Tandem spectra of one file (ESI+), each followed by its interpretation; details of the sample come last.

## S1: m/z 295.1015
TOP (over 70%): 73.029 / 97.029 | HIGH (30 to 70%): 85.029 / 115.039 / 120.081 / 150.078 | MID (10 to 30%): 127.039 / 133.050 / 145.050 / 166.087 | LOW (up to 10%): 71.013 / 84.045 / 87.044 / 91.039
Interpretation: Precursor loses C6H10O5 to 133.050, C6H12O6 to 115.039. Low-mass fragments fit 150.078 C6H8N5+, 133.050 C5H9O4+, 127.039 C6H7O3+, 115.039 C5H7O3+, 97.029 C5H5O2+, 87.044 C4H7O2+, 85.029 C4H5O2+, 84.045 C4H6NO+, 73.029 C3H5O2+, 71.013 C3H3O2+. Candidate ion formulas, none certain: C11H19O9+, score 0.13. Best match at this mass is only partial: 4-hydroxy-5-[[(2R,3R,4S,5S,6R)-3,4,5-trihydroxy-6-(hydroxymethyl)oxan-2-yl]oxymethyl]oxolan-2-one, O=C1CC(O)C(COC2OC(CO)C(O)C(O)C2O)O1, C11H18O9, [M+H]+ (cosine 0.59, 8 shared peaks). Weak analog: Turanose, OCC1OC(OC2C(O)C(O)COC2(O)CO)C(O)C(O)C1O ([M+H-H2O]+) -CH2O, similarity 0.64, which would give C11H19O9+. tR 493 s.

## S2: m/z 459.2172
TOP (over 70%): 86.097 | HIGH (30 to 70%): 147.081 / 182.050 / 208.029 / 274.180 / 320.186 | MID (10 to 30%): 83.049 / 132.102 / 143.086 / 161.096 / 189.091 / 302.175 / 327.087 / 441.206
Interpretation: Ion formula probably C21H35N2O7S+. tR 505 s.
Assigned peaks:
  83.049 C5H7O+
  86.097 C5H12N+
  132.102 C6H14NO2+
  143.086 C11H11+
  147.081 C10H11O+
  161.096 C11H13O+
  189.091 C12H13O2+
  274.180 C17H24NO2+
  302.175 C18H24NO3+
  320.186 C18H26NO4+
  441.206 C21H33N2O6S+

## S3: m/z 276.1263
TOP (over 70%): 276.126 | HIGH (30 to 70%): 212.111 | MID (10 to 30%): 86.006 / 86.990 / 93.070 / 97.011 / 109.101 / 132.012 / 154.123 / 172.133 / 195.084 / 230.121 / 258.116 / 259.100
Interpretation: [M+H]+ of C12H21NO4S; best candidate, uncertain: 2-(7-carboxyheptyl)-1,3-thiazolidine-4-carboxylic acid, O=C(O)CCCCCCCC1NC(C(=O)O)CS1. Class: Carboxylic acids and derivatives. tR 509 s.
Assigned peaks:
  86.006 C3H4NS+
  86.990 C3H3OS+
  93.070 C7H9+
  97.011 C5H5S+
  109.101 C8H13+
  132.012 C4H6NO2S+
  154.123 C9H16NO+
  172.133 C9H18NO2+
  195.084 C11H15OS+
  212.111 C11H18NOS+
  230.121 C11H20NO2S+
  258.116 C12H20NO3S+
  259.100 C12H19O4S+
  276.126 precursor
Structure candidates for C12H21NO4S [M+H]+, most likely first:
  2-(7-carboxyheptyl)-1,3-thiazolidine-4-carboxylic acid, O=C(O)CCCCCCCC1NC(C(=O)O)CS1 (0.68)
  not listed (0.32)

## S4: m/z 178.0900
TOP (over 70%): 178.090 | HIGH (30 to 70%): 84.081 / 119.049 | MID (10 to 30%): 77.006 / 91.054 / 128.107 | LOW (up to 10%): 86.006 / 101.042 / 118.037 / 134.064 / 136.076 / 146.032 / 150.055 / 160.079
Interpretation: Ion formula probably C7H16NO2S+. tR 508 s.
Assigned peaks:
  77.006 C2H5OS+
  84.081 C5H10N+
  86.006 C3H4NS+
  91.054 C7H7+
  101.042 C5H9S+
  128.107 C7H14NO+
  134.064 C5H12NOS+
  160.079 C7H14NOS+
  178.090 precursor

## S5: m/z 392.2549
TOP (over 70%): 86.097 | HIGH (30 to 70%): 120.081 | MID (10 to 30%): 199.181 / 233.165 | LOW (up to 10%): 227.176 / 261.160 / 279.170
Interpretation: [M+H]+ of C21H33N3O4; a weak lead is Leu-Leu-Phe, CC(C)CC(N)C(=O)NC(CC(C)C)C(=O)NC(Cc1ccccc1)C(=O)O or something close to it. Class: Polypeptides. tR 506 s.
Assigned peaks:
  86.097 C5H12N+
  120.081 C8H10N+
  199.181 C11H23N2O+
  227.176 C12H23N2O2+
  233.165 C14H21N2O+
  261.160 C15H21N2O2+
  279.170 C15H23N2O3+
Structure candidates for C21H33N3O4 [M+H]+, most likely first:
  Leu-Leu-Phe, CC(C)CC(N)C(=O)NC(CC(C)C)C(=O)NC(Cc1ccccc1)C(=O)O (0.21)
  Ile-Leu-Phe, CCC(C)C(N)C(=O)NC(CC(C)C)C(=O)NC(Cc1ccccc1)C(=O)O (0.05)
  Leu-Ile-Phe, CCC(C)C(NC(=O)C(N)CC(C)C)C(=O)NC(Cc1ccccc1)C(=O)O (0.05)
  Ile-Ile-Phe, CCC(C)C(N)C(=O)NC(C(=O)NC(Cc1ccccc1)C(=O)O)C(C)CC (0.04)
  not listed (0.65)

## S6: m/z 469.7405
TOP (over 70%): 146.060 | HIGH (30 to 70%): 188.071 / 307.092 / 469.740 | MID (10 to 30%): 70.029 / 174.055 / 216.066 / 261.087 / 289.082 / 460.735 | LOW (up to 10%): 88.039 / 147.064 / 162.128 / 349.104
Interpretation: Low-mass fragments fit 162.128 C11H16N+, 88.039 C3H6NO2+, 70.029 C3H4NO+. tR 497 s.

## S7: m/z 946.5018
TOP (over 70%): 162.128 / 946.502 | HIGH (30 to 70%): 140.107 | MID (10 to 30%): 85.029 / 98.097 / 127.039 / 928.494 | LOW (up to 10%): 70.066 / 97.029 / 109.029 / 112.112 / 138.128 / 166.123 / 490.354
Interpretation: Ion C46H76NO19+, likely [M+H]+ of C46H75NO19; structure open. tR 507 s.
Assigned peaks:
  70.066 C4H8N+
  85.029 C4H5O2+
  97.029 C5H5O2+
  98.097 C6H12N+
  109.029 C6H5O2+
  112.112 C7H14N+
  127.039 C6H7O3+
  138.128 C9H16N+
  140.107 C8H14NO+
  162.128 C11H16N+
  166.123 C10H16NO+
  490.354 C29H48NO5+
  928.494 C46H74NO18+
  946.502 precursor

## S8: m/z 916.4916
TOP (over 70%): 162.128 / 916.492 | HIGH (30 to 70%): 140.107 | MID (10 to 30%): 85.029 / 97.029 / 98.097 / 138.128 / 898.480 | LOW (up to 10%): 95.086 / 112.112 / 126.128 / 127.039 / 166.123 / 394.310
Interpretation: Ion C45H74NO18+, likely [M+H]+ of C45H73NO18; structure open. Class: Steroids and steroid derivatives. tR 496 s.
Assigned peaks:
  85.029 C4H5O2+
  95.086 C7H11+
  97.029 C5H5O2+
  98.097 C6H12N+
  112.112 C7H14N+
  126.128 C8H16N+
  127.039 C6H7O3+
  138.128 C9H16N+
  140.107 C8H14NO+
  162.128 C11H16N+
  166.123 C10H16NO+
  394.310 C27H40NO+
  898.480 C45H72NO17+
  916.492 precursor

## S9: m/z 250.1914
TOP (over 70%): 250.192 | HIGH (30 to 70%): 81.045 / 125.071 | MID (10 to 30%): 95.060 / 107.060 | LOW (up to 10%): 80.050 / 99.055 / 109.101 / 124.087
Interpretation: Ion formula probably C14H24N3O+. tR 492 s.
Assigned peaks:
  81.045 C4H5N2+
  95.060 C5H7N2+
  107.060 C6H7N2+
  124.087 C6H10N3+
  125.071 C6H9N2O+
  250.192 precursor

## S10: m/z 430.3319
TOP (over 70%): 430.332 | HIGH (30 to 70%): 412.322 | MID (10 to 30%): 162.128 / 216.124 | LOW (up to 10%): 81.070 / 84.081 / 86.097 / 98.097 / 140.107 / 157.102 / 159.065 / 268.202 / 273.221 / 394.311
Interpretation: Ion C27H44NO3+, likely [M+H]+ of C27H43NO3; structure open. Class: Steroids and steroid derivatives. tR 496 s.
Assigned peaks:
  81.070 C6H9+
  84.081 C5H10N+
  86.097 C5H12N+
  98.097 C6H12N+
  140.107 C8H14NO+
  157.102 C12H13+
  162.128 C11H16N+
  273.221 C19H29O+
  394.311 C27H40NO+
  412.322 C27H42NO2+
  430.332 precursor

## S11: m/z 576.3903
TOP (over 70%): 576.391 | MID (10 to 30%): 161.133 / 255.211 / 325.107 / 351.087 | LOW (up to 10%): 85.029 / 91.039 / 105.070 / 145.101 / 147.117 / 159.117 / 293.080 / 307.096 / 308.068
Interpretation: Ion C33H54NO7+, likely [M+H]+ of C33H53NO7; structure open. Class: Steroids and steroid derivatives. A better scan would help confirm this. tR 504 s.
Assigned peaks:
  85.029 C4H5O2+
  91.039 C3H7O3+
  105.070 C8H9+
  145.101 C11H13+
  147.117 C11H15+
  159.117 C12H15+
  161.133 C12H17+
  255.211 C19H27+
  293.080 C18H13O4+
  307.096 C19H15O4+
  576.391 precursor
Structure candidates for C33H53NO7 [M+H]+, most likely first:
  3beta-{O-glucopyranosyloxy}-22alphaN-spirosol-5-ene, CC1CCC2(NC1)OC1CC3C4CC=C5CC(OC6OC(CO)C(O)C(O)C6O)CCC5(C)C4CCC3(C)C1C2C (0.31)
  CC1CC(O)C2C(C)C3C(CC4C5CC=C6CC(OC7OC(CO)C(O)C(O)C7O)CCC6(C)C5CCC43C)N2C1 (0.04)
  not listed (0.65)

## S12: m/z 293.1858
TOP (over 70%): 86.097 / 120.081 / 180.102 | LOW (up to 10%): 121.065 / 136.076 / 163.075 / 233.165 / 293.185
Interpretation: Likely COC(=O)C(Cc1ccccc1)NC(=O)C(N)CC(C)C or a close isomer (C16H24N2O3, [M+H]+). Class: Carboxylic acids and derivatives. tR 503 s.
Assigned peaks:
  86.097 C5H12N+
  120.081 C8H10N+
  180.102 C10H14NO2+
  293.185 precursor
Structure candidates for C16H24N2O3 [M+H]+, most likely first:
  COC(=O)C(Cc1ccccc1)NC(=O)C(N)CC(C)C (0.70)
  not listed (0.30)

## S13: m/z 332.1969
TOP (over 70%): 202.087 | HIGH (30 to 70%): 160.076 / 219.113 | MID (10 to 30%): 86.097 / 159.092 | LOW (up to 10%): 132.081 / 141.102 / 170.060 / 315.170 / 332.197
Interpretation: [M+H]+ of C18H25N3O3; a weak lead is COC(=O)C(Cc1c[nH]c2ccccc12)NC(=O)C(N)CC(C)C or something close to it. Class: Carboxylic acids and derivatives. tR 510 s.
Assigned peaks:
  86.097 C5H12N+
  132.081 C9H10N+
  141.102 C7H13N2O+
  159.092 C10H11N2+
  160.076 C10H10NO+
  170.060 C11H8NO+
  202.087 C12H12NO2+
  219.113 C12H15N2O2+
  332.197 precursor
Structure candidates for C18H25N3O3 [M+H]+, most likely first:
  COC(=O)C(Cc1c[nH]c2ccccc12)NC(=O)C(N)CC(C)C (0.61)
  CCC(C)C(N)C(=O)NC(Cc1c[nH]c2ccccc12)C(=O)OC (0.18)
  not listed (0.21)

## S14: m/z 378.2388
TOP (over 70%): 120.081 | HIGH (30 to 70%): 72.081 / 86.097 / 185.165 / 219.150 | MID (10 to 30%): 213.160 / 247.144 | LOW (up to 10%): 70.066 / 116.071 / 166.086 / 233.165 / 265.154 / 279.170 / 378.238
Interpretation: [M+H]+ of C20H31N3O4; a weak lead is Val-Ile-Phe, CCC(C)C(NC(=O)C(N)C(C)C)C(=O)NC(Cc1ccccc1)C(=O)O or something close to it. Class: Polypeptides. tR 499 s.
Assigned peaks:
  70.066 C4H8N+
  72.081 C4H10N+
  86.097 C5H12N+
  120.081 C8H10N+
  166.086 C9H12NO2+
  185.165 C10H21N2O+
  213.160 C11H21N2O2+
  219.150 C13H19N2O+
  233.165 C14H21N2O+
  247.144 C14H19N2O2+
  378.238 precursor
Structure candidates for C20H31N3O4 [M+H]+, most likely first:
  Val-Leu-Phe, CC(C)CC(NC(=O)C(N)C(C)C)C(=O)NC(Cc1ccccc1)C(=O)O (0.19)
  Val-Ile-Phe, CCC(C)C(NC(=O)C(N)C(C)C)C(=O)NC(Cc1ccccc1)C(=O)O (0.08)
  not listed (0.73)

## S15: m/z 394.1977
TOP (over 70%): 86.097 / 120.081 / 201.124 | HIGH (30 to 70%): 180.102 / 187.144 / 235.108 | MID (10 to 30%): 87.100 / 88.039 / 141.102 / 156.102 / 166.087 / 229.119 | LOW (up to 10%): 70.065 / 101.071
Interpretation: Ion C19H28N3O6+, likely [M+H]+ of C19H27N3O6; structure open. Class: Polypeptides. A better scan would help confirm this. tR 504 s.
Assigned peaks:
  70.065 C4H8N+
  86.097 C5H12N+
  88.039 C3H6NO2+
  101.071 C4H9N2O+
  120.081 C8H10N+
  141.102 C7H13N2O+
  156.102 C8H14NO2+
  166.087 C9H12NO2+
  180.102 C10H14NO2+
  187.144 C9H19N2O2+
  201.124 C9H17N2O3+
  229.119 C10H17N2O4+
  235.108 C12H15N2O3+
Structure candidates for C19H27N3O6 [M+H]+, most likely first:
  Asp-Phe-Leu, CC(C)CC(NC(=O)C(Cc1ccccc1)NC(=O)C(N)CC(=O)O)C(=O)O (0.30)
  Asp-Phe-Ile, CCC(C)C(NC(=O)C(Cc1ccccc1)NC(=O)C(N)CC(=O)O)C(=O)O (0.16)
  not listed (0.54)

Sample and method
Organism: Solanum lycopersicum
MS platform: Q Exactive
Run details: method: Scherzo column, positive ESI, Q Exactive; material: Locular Tissue; extract: methanol-water (1:1)
Dataset: Tomato Endophyte Positive Mode
